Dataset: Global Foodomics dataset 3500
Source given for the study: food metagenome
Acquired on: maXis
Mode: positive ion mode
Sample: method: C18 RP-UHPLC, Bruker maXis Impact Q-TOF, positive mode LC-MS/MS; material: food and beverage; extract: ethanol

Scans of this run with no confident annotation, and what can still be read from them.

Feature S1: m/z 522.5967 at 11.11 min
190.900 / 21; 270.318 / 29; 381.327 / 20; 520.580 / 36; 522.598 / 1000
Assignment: Best ion formula, uncertain: C36H76N+.

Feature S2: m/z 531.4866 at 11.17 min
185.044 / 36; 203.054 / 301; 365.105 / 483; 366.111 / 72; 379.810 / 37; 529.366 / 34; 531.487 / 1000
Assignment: The ion is C32H64N2NaO2+. Another ion of the same compound would help confirm this.

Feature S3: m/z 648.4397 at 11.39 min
117.091 / 28 <C6H13O2+>; 233.174 / 28; 337.108 / 34; 365.107 / 50; 389.251 / 28; 409.265 / 39; 438.291 / 45; 447.289 / 30; 467.310 / 27; 496.841 / 18; 505.339 / 24; 561.361 / 22; 563.378 / 40; 564.387 / 22; 621.416 / 46; 648.441 / 1000 <C39H63NNaO3S+ (precursor)>
Assignment: Best ion formula, uncertain: C39H63NNaO3S+. This scan alone may not settle the call.

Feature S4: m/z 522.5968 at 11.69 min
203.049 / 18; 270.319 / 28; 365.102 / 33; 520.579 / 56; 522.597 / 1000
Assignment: Best ion formula, uncertain: C36H76N+.

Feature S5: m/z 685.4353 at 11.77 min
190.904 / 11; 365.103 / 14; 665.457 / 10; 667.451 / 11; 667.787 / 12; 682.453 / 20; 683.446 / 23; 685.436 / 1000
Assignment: Best ion formula, uncertain: C42H63NaO4P+. Another ion of the same compound would help confirm this.

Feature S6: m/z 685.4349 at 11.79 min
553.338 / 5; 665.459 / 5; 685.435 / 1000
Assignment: Best ion formula, uncertain: C42H63NaO4P+. Another ion of the same compound would help confirm this.

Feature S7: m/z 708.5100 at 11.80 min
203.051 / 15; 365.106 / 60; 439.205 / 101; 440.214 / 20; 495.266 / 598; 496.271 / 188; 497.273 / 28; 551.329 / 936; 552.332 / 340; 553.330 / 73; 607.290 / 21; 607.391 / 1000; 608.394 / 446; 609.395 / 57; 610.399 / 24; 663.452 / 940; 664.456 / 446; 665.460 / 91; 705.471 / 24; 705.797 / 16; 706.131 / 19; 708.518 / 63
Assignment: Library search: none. Ranked ion formulas (unconfirmed): C40H70NO9+ (88% of fragment height). Losses from the precursor: C2H7N to 663.452.

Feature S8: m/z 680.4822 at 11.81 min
363.169 / 29; 365.110 / 21; 439.203 / 136 <C26H32O4P+>; 440.211 / 59; 495.268 / 851 <C30H40O4P+>; 495.334 / 24; 496.270 / 263; 497.268 / 31; 551.329 / 944 <C34H48O4P+>; 552.333 / 396; 553.333 / 45; 607.389 / 1000 <C38H56O4P+ loss of C4H11N>; 608.394 / 409; 609.391 / 61; 610.401 / 25; 663.451 / 553 <C42H64O4P+ loss of NH3>; 664.458 / 348 <C41H63NO4P+ loss of CH4>; 665.466 / 83; 677.114 / 33; 677.449 / 73; 678.425 / 21
Assignment: Best ion formula, uncertain: C42H67NO4P+.
